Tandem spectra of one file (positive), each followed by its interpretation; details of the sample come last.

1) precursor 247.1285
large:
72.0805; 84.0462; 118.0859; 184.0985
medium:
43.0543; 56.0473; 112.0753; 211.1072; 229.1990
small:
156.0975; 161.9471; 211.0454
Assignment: Best ion formula, uncertain: C10H19N2O5+. The call may need more than this one scan. Retention 12.0 min.
Peak formulas, by exact mass: 211.1072 C10H15N2O3+; 118.0859 C5H12NO2+; 112.0753 C6H10NO+; 72.0805 C4H10N+; 43.0543 C3H7+

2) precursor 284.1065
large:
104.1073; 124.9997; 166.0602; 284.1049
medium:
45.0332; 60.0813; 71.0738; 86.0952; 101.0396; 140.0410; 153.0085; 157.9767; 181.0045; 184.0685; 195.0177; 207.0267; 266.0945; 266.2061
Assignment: Low-mass fragments fit 104.1073 C5H14NO+, 60.0813 C3H10N+, 45.0332 C2H5O+. Often a marker: 104.1073 (choline); isomers are possible. Retention 12.2 min.

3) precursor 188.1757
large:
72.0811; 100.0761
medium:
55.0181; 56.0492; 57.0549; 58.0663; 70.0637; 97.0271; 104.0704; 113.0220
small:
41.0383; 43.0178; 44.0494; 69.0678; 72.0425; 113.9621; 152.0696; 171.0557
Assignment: Tentatively N1-Acetylspermidine, CC(=O)NCCCNCCCCN (C9H21N3O, [M+H]+). Retention 12.5 min.
Structure candidates for C9H21N3O [M+H]+, most likely first: N1-Acetylspermidine, CC(=O)NCCCNCCCCN, p=69%; not listed, p=31%
Peak formulas, by exact mass: 100.0761 C5H10NO+; 72.0811 C4H10N+; 56.0492 C3H6N+; 55.0181 C3H3O+; 44.0494 C2H6N+

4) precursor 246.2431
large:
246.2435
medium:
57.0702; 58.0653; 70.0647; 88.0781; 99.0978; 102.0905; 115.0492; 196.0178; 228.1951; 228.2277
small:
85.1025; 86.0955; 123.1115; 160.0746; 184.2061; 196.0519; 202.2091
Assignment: C14H32NO2+; most likely C14H31NO2 as [M+H]+. No structure assigned. Retention 11.3 min.

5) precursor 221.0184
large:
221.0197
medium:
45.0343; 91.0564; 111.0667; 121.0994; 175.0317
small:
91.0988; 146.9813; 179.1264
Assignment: Best ion formula, uncertain: C5H11NaO6P+. This ion alone may not settle the call. Retention 12.1 min.

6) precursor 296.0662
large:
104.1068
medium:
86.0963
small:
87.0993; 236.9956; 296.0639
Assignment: Likely Glycero-3-phosphocholine, C[N+](C)(C)CCOP(=O)([O-])OCC(O)CO (C8H20NO6P, [M+K]+). Retention 12.2 min.
Structure candidates for C8H20NO6P [M+K]+, most likely first: Glycero-3-phosphocholine, C[N+](C)(C)CCOP(=O)([O-])OCC(O)CO, p=87%; not listed, p=13%
Peak formulas, by exact mass: 296.0639 C8H20KNO6P+ (precursor); 104.1068 C5H14NO+ choline; 86.0963 C5H12N+

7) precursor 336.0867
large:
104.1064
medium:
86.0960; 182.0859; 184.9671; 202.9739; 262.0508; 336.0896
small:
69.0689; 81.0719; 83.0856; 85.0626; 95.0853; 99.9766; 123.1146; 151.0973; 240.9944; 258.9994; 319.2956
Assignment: Low-mass fragments fit 104.1064 C5H14NO+, 86.0960 C5H12N+. Often a marker: 104.1064 (choline); isomers are possible. Retention 12.2 min.

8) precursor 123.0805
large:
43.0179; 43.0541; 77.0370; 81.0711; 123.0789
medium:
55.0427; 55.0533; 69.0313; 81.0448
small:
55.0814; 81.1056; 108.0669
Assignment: Mass differences fit C2H2O to 81.0711. Low-mass fragments fit 81.0448 C4H5N2+, 43.0541 C3H7+, 43.0179 C2H3O+. Retention 11.0 min.

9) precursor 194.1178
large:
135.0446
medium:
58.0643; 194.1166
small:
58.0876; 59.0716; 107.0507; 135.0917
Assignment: [M]+ of C11H16NO2; a weak lead is (4-carboxyphenyl)methyl-trimethylazanium, C[N+](C)(C)Cc1ccc(C(=O)O)cc1 or something close to it. Retention 12.4 min.
Structure candidates for C11H16NO2 [M]+, most likely first: (4-carboxyphenyl)methyl-trimethylazanium, C[N+](C)(C)Cc1ccc(C(=O)O)cc1, p=35%; (3-carboxyphenyl)methyl-trimethylazanium, C[N+](C)(C)Cc1cccc(C(=O)O)c1, p=6%; not listed, p=59%
Peak formulas, by exact mass: 194.1166 C11H16NO2+ (precursor); 135.0446 C8H7O2+; 58.0643 C3H8N+

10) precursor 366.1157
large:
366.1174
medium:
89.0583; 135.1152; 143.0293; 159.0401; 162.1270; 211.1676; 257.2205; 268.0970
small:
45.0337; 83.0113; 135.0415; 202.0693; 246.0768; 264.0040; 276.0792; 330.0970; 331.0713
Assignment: Ion formula C15H21NNaO8+; adduct and structure open. This ion alone may not settle the call. Retention 11.1 min.

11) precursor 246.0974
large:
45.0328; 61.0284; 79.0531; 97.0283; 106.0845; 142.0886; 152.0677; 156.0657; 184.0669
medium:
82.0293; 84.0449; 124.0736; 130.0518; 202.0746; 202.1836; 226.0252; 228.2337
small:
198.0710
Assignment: Mass differences fit C6H10O5 to 84.0449. Low-mass fragments fit 156.0657 C7H10NO3+, 97.0283 C5H5O2+, 84.0449 C4H6NO+, 82.0293 C4H4NO+, 61.0284 C2H5O2+. Often a marker: 84.0449 (glutamate or glutamine fragment); isomers are possible. Retention 12.4 min.

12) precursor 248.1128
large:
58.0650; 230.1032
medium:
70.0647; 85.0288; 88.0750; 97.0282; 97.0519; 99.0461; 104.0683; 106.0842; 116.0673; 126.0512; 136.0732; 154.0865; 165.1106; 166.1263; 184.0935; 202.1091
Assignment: C10H18NO6+; most likely C10H17NO6 as [M+H]+. No structure assigned. Retention 11.8 min.
Structure candidates for C10H17NO6 [M+H]+, most likely first: Linamarin, CC(C)(C#N)OC1OC(CO)C(O)C(O)C1O, p=7%; O=C(NC1CC1)C1OC(CO)C(O)C(O)C1O, p=5%; CCC(N)C(=O)OC(=O)C(O)C(C)(C=O)CO, p=4%; not listed, p=84%
Peak formulas, by exact mass: 230.1032 C10H16NO5+; 154.0865 C8H12NO2+; 97.0282 C5H5O2+; 88.0750 C4H10NO+; 85.0288 C4H5O2+; 70.0647 C4H8N+; 58.0650 C3H8N+

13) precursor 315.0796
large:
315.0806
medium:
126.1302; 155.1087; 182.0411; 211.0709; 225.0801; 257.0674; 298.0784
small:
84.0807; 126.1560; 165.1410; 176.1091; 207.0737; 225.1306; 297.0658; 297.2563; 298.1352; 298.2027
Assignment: [M+Na]+ of C10H16N2O8; a weak lead is EDTA, O=C(O)CN(CCN(CC(=O)O)CC(=O)O)CC(=O)O or something close to it. Retention 12.3 min.

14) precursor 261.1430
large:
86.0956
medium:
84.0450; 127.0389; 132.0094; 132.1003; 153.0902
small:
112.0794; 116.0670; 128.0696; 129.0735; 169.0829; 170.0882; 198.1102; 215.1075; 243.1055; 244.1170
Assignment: Mass differences fit C5H7NO3 to 132.1003. Low-mass fragments fit 127.0389 C6H7O3+. Retention 11.1 min.

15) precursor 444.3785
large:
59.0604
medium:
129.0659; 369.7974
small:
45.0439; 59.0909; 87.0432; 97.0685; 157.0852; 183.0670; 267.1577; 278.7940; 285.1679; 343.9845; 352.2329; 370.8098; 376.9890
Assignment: Low-mass fragments fit 129.0659 C5H9N2O2+, 59.0604 C2H7N2+. Ranked ion formulas (unconfirmed): C24H50N3O4+ 0.10. Retention 10.9 min.

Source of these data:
Organism: Homo sapiens
Acquired on: 6545 Q-TOF LC/MS
Sample metadata: dose: 2 uL injection
Title: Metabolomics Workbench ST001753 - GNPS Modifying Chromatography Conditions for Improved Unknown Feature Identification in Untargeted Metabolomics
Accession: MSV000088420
